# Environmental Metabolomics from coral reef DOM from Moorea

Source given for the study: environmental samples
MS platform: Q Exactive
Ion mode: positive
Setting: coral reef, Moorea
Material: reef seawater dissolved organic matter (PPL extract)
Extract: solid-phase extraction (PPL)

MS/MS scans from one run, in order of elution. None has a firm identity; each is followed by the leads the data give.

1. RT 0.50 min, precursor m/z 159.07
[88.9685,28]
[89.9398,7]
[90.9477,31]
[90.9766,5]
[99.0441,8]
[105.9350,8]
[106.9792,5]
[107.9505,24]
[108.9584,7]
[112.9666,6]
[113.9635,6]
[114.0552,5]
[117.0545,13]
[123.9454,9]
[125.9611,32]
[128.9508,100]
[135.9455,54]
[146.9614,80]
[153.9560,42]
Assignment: Reads as inorganic or metal-containing ion.

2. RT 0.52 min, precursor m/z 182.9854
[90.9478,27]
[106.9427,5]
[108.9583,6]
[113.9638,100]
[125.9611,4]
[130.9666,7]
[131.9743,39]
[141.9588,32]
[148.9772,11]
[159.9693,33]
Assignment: Reads as inorganic or metal-containing ion.

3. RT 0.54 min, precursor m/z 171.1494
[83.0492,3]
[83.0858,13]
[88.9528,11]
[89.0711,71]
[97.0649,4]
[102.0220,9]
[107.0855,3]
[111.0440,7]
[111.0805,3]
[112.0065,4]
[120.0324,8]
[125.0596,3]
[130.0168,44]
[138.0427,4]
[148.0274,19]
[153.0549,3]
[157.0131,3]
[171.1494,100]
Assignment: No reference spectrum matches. No confident formula. Low-mass fragments fit 97.0649 C6H9O+, 89.0711 C3H9N2O+, 83.0858 C6H11+.

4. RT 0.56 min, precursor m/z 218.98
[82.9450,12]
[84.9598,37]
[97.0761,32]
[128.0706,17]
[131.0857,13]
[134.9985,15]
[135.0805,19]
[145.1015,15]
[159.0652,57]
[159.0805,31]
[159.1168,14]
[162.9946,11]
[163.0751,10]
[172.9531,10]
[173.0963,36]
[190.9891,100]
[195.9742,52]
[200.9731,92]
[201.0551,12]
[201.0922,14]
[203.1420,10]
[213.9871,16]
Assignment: Reads as inorganic or metal-containing ion. A better scan would help confirm this.

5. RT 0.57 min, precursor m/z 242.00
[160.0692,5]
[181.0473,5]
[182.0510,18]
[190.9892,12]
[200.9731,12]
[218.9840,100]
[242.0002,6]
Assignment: Reads as inorganic or metal-containing ion.

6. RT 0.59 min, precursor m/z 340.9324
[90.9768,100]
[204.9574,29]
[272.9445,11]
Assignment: Reads as inorganic or metal-containing ion.

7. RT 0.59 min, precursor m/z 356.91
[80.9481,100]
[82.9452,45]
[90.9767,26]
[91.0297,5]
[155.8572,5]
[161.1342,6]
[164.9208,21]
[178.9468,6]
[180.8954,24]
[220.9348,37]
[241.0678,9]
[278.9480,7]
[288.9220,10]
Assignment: Reads as inorganic or metal-containing ion.

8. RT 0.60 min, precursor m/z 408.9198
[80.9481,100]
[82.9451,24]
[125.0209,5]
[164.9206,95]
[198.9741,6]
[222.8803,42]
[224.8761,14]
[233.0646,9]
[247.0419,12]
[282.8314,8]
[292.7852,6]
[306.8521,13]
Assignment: Reads as inorganic or metal-containing ion.

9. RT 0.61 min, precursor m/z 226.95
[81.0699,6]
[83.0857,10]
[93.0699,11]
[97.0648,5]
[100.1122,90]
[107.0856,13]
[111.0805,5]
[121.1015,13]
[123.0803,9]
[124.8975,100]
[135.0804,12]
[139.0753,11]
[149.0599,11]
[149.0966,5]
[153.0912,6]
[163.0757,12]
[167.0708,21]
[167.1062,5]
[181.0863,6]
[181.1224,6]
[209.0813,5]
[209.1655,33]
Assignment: Reads as inorganic or metal-containing ion. A better scan would help confirm this.

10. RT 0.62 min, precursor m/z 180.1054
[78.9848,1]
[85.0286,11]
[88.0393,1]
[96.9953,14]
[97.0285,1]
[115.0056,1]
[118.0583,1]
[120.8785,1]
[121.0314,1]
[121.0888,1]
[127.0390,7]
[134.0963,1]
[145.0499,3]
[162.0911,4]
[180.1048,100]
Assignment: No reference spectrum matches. No confident formula.

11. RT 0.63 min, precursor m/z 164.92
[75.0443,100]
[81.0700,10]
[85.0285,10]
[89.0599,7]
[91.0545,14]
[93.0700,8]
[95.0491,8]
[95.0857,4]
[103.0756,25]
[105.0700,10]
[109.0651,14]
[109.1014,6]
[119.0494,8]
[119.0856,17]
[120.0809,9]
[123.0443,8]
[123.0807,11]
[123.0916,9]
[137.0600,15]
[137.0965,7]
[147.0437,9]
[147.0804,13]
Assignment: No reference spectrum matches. No confident formula.

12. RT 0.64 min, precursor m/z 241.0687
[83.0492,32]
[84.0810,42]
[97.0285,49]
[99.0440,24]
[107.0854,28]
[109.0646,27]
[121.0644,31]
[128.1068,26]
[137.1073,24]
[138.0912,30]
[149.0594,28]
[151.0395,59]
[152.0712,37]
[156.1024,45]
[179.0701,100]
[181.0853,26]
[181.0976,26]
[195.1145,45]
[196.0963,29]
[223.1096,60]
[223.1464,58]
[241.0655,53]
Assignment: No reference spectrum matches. No confident formula. Low-mass fragments fit 121.0644 C8H9O+, 109.0646 C7H9O+, 107.0854 C8H11+, 99.0440 C5H7O2+, 97.0285 C5H5O2+, 83.0492 C5H7O+.

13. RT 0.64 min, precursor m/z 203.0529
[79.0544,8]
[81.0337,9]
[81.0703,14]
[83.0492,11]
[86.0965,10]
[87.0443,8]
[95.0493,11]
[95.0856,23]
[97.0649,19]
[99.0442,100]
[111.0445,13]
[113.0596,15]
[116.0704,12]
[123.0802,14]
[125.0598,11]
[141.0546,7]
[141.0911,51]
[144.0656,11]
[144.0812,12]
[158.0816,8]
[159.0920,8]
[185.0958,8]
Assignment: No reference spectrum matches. No confident formula. Low-mass fragments fit 87.0443 C4H7O2+, 79.0544 C6H7+.

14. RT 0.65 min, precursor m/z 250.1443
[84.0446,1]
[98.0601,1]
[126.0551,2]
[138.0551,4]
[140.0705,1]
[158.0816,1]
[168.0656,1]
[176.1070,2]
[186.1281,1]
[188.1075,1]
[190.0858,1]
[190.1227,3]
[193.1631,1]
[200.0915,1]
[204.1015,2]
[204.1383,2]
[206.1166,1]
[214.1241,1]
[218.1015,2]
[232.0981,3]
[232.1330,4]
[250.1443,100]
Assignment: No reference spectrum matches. No confident formula. Low-mass fragments fit 168.0656 C8H10NO3+, 158.0816 C7H12NO3+, 140.0705 C7H10NO2+, 138.0551 C7H8NO2+, 126.0551 C6H8NO2+, 98.0601 C5H8NO+, 84.0446 C4H6NO+. Possible markers: 84.0446 (glutamate or glutamine fragment).

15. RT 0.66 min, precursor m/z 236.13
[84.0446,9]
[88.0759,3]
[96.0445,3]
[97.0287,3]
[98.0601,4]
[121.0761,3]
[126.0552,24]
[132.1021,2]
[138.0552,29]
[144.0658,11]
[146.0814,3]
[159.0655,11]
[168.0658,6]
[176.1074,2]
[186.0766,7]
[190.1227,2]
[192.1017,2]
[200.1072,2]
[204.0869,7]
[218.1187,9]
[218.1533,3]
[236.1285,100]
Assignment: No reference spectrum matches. No confident formula. Low-mass fragments fit 168.0658 C8H10NO3+, 146.0814 C6H12NO3+, 144.0658 C6H10NO3+, 138.0552 C7H8NO2+, 132.1021 C6H14NO2+, 126.0552 C6H8NO2+, 98.0601 C5H8NO+, 97.0287 C5H5O2+, 96.0445 C5H6NO+, 88.0759 C4H10NO+, 84.0446 C4H6NO+. Possible markers: 84.0446 (glutamate or glutamine fragment).
